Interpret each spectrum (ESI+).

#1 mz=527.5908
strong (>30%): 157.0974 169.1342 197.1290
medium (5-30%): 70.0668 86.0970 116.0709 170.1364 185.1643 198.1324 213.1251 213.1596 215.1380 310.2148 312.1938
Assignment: Small ions: 116.0709 C5H10NO2+, 86.0970 C5H12N+. No formula scored well. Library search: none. Retention 206 s.

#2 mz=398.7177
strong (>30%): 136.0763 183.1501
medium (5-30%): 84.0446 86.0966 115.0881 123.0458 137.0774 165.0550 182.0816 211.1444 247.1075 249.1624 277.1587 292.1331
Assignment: Small ions: 115.0881 C5H11N2O+, 86.0966 C5H12N+, 84.0446 C4H6NO+. No formula scored well. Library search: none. Retention 210 s.

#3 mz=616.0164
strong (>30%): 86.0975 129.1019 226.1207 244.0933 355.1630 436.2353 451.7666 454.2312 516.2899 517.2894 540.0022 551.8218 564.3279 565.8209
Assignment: Small ions: 86.0975 C5H12N+. Possible markers: 86.0975 (leucine or isoleucine immonium). No formula scored well. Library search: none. Retention 225 s.

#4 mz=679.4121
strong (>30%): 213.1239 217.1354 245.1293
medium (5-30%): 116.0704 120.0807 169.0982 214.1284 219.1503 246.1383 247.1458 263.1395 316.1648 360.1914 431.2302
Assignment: Small ions: 120.0807 C8H10N+, 116.0704 C5H10NO2+. No formula scored well. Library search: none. Retention 233 s.

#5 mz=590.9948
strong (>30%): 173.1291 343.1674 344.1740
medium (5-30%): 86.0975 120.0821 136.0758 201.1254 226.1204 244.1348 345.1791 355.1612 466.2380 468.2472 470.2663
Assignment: Small ions: 120.0821 C8H10N+, 86.0975 C5H12N+. Possible markers: 86.0975 (leucine or isoleucine immonium). No formula scored well. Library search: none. Retention 252 s.

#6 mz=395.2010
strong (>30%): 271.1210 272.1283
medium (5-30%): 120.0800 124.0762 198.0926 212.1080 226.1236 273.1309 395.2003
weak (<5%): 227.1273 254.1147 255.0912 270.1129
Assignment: Ion formula probably C23H27N2O4+. Estimated probability 0.81. Retention 275 s.

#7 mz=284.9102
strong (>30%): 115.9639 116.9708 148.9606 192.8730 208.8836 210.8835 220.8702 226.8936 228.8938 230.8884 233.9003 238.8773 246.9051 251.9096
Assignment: Reads as inorganic or metal-containing ion. Estimated probability 0.80. Retention 732 s.

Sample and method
Organism: Mus musculus
MS platform: impact
Method: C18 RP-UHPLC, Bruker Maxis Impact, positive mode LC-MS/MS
